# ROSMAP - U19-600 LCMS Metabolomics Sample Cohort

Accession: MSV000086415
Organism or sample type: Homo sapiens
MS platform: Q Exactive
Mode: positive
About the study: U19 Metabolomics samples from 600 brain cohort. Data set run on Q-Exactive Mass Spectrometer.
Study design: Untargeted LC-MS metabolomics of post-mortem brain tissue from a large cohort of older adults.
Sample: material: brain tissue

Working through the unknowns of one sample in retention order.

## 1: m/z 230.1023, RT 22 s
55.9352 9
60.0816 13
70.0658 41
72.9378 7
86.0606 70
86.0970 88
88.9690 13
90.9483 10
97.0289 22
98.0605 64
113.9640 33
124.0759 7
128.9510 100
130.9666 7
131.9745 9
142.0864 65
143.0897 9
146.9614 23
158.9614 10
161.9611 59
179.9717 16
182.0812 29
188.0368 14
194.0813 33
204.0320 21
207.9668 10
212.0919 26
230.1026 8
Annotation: Ion formula C10H16NO5+; adduct and structure open. Confidence 0.99.
Peak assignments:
  230.1026 = precursor
  212.0919 = C10H14NO4+ (loss of H2O)
  194.0813 = C10H12NO3+ (loss of 2 H2O)
  182.0812 = C9H12NO3+ (loss of CH4O2)
  142.0864 = C7H12NO2+ (loss of C3H4O3)
  124.0759 = C7H10NO+
  98.0605 = C5H8NO+
  97.0289 = C5H5O2+
  86.0970 = C5H12N+
  86.0606 = C4H8NO+
  70.0658 = C4H8N+
  60.0816 = C3H10N+

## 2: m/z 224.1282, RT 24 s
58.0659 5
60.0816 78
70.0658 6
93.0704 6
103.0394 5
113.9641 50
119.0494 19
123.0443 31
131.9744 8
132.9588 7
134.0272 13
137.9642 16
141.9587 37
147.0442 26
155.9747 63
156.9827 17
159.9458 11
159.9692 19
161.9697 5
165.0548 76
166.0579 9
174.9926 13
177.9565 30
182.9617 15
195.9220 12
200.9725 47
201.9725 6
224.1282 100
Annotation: Best ion formula, uncertain: C12H18NO3+. A better scan would help confirm this. Some main peaks are unassigned, so the spectrum may be mixed.

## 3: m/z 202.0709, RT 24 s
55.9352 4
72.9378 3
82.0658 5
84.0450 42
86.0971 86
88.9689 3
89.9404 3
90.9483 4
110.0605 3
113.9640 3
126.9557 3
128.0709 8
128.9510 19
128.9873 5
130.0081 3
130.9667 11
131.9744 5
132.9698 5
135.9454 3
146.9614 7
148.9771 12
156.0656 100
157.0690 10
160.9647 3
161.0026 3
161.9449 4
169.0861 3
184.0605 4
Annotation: Ion formula C8H12NO5+; adduct and structure open. A better scan would help confirm this. Confidence 0.96.
Peak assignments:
  156.0656 = C7H10NO3+ (loss of CH2O2)
  128.0709 = C6H10NO2+ (loss of C2H2O3)
  86.0971 = C5H12N+
  84.0450 = C4H6NO+
  82.0658 = C5H8N+

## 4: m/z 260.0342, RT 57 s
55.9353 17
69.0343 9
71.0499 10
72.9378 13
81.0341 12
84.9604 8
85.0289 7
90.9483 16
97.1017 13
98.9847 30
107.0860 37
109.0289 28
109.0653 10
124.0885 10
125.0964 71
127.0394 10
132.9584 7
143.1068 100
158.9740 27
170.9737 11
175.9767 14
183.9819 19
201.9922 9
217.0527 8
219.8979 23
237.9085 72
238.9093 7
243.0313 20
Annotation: Small ions: 127.0394 C6H7O3+, 109.0653 C7H9O+, 109.0289 C6H5O2+, 107.0860 C8H11+, 85.0289 C4H5O2+, 81.0341 C5H5O+.

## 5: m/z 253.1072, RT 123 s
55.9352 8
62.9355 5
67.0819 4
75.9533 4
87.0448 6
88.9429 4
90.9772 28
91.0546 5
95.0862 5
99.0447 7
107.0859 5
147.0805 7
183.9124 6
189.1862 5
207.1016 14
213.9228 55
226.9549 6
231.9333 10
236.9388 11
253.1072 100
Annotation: Precursor loses CH2O2 to 207.1016. Small ions: 147.0805 C10H11O+, 107.0859 C8H11+, 99.0447 C5H7O2+, 95.0862 C7H11+, 91.0546 C7H7+, 87.0448 C4H7O2+.

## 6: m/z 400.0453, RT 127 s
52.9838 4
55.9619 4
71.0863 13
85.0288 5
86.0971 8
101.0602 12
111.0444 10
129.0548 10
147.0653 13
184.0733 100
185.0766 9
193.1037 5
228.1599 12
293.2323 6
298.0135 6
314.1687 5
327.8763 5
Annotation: Small ions: 147.0653 C6H11O4+, 129.0548 C6H9O3+, 111.0444 C6H7O2+, 101.0602 C5H9O2+, 86.0971 C5H12N+.

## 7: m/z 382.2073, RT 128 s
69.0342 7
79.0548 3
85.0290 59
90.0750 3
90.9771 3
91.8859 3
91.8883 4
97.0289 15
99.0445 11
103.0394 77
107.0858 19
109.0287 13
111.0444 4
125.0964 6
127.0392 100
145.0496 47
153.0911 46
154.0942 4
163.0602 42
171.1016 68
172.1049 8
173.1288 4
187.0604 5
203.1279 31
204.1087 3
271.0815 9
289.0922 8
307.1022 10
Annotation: Best ion formula, uncertain: C16H32NO9+. Confidence 0.88.
Peak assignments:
  203.1279 = C10H19O4+
  187.0604 = C8H11O5+
  171.1016 = C9H15O3+
  163.0602 = C6H11O5+
  153.0911 = C9H13O2+
  145.0496 = C6H9O4+
  127.0392 = C6H7O3+
  125.0964 = C8H13O+
  109.0287 = C6H5O2+
  107.0858 = C8H11+
  103.0394 = C4H7O3+
  99.0445 = C5H7O2+
  97.0289 = C5H5O2+
  85.0290 = C4H5O2+
  69.0342 = C4H5O+

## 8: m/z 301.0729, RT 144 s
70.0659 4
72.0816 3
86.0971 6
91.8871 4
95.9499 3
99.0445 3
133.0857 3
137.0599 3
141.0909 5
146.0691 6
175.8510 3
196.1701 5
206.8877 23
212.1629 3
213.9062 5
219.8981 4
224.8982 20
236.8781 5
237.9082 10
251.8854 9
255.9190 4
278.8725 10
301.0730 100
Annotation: Best ion formula, uncertain: C12H14N4NaO2S+. A better scan would help confirm this.

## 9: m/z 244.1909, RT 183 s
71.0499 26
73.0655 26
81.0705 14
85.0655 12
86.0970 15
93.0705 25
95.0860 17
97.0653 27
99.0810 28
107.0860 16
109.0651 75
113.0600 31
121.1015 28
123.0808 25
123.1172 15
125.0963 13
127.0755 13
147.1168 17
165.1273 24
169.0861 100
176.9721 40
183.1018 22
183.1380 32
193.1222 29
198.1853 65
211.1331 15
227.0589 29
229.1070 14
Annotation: Best ion formula, uncertain: C13H26NO3+. Confidence 0.76.
Peak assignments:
  198.1853 = C12H24NO+ (loss of CH2O2)
  183.1380 = C11H19O2+ (loss of C2H7NO)
  165.1273 = C11H17O+ (loss of C2H9NO2)
  147.1168 = C11H15+ (loss of C2H11NO3)
  127.0755 = C7H11O2+
  125.0963 = C8H13O+
  123.1172 = C9H15+
  123.0808 = C8H11O+
  121.1015 = C9H13+
  113.0600 = C6H9O2+
  109.0651 = C7H9O+
  107.0860 = C8H11+
  99.0810 = C6H11O+
  97.0653 = C6H9O+
  95.0860 = C7H11+
  93.0705 = C7H9+
  85.0655 = C5H9O+
  81.0705 = C6H9+
  73.0655 = C4H9O+
  71.0499 = C4H7O+

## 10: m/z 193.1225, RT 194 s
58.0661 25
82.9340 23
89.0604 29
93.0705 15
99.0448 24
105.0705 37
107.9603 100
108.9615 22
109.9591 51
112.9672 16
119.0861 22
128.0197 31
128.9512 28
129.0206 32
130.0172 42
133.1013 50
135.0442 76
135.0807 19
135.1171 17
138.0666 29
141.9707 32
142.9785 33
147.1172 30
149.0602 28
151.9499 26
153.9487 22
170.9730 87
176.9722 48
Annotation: C12H17O2+; most likely C12H16O2 as [M+H]+. No structure assigned. Some main peaks are unassigned, so the spectrum may be mixed.

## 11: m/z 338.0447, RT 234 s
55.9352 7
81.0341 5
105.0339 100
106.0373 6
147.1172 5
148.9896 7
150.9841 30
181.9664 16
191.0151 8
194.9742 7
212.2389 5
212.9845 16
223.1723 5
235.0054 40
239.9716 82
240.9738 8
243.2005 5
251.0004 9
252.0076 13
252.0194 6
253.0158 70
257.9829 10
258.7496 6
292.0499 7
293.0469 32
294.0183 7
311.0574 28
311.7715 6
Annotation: Formula candidates: C13H12N3O6S+ (score 0.24, explains 82%).

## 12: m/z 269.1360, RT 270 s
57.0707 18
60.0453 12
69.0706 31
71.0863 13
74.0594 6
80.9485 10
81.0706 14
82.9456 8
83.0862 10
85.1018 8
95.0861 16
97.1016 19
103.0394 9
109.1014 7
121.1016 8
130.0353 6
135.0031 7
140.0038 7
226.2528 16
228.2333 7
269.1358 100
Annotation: C12H22NaO5+; most likely C12H22O5 as [M+Na]+. No structure assigned. Another ion of the same compound would help confirm this. Confidence 0.75.
Peak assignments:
  269.1358 = precursor
  121.1016 = C9H13+
  109.1014 = C8H13+
  103.0394 = C4H7O3+
  97.1016 = C7H13+
  95.0861 = C7H11+
  85.1018 = C6H13+
  83.0862 = C6H11+
  81.0706 = C6H9+
  71.0863 = C5H11+
  69.0706 = C5H9+
  57.0707 = C4H9+

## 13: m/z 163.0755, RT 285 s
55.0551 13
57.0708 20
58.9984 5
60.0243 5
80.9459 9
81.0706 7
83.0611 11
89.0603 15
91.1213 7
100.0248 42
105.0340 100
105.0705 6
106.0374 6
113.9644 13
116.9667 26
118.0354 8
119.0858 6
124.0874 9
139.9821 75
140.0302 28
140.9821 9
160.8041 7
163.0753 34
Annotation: Ion formula C10H11O2+; adduct and structure open.

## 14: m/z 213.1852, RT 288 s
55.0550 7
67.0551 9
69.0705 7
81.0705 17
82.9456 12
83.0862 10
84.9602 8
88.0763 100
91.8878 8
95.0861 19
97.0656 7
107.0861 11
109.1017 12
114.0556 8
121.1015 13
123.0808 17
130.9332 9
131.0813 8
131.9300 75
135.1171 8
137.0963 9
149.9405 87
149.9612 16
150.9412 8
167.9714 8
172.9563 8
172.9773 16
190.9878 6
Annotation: Best ion formula, uncertain: C13H25O2+. Some main peaks are unassigned, so the spectrum may be mixed.

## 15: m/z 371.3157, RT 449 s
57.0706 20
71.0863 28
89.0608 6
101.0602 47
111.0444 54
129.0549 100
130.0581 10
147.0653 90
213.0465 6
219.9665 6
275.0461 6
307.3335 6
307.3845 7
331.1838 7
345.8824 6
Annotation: Likely Di(2-ethylhexyl) adipate, CCCCC(CC)COC(=O)CCCCC(=O)OCC(CC)CCCC (C22H42O4, [M+H]+). Class: Fatty Acyls. Confidence 0.88.
Structure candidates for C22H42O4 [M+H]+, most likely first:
  Di(2-ethylhexyl) adipate, CCCCC(CC)COC(=O)CCCCC(=O)OCC(CC)CCCC, p=88%
  none of these, p=12%
Peak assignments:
  147.0653 = C6H11O4+
  129.0549 = C6H9O3+
  111.0444 = C6H7O2+
  101.0602 = C5H9O2+
  71.0863 = C5H11+
  57.0706 = C4H9+ (*CCCC)

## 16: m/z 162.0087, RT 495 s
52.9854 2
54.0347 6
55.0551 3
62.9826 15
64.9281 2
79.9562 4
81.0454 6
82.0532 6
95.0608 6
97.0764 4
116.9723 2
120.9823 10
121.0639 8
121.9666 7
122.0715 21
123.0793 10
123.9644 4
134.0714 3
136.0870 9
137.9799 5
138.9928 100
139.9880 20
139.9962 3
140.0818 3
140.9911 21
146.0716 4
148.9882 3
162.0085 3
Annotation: Small ions: 81.0454 C4H5N2+.

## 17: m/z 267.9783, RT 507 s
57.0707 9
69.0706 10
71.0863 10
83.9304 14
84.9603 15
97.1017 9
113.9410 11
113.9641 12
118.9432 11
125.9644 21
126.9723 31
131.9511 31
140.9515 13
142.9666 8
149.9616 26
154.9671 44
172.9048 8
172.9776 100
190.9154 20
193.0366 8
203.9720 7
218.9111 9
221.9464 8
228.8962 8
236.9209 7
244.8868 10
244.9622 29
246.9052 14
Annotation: Likely inorganic or metal-containing ion. Confidence 0.80.

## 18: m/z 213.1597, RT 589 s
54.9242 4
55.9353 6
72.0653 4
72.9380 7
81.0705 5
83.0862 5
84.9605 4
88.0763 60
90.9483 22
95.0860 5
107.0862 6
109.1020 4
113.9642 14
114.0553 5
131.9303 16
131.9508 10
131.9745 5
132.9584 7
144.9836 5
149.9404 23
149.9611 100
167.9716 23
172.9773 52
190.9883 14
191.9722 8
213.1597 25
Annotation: Best ion formula, uncertain: C11H21N2O2+. Some main peaks are unassigned, so the spectrum may be mixed.

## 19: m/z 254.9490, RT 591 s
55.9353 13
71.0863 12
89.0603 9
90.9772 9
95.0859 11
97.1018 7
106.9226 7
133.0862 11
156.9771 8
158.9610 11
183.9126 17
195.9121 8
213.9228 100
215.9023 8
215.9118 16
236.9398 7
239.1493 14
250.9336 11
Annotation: No confident match or formula.
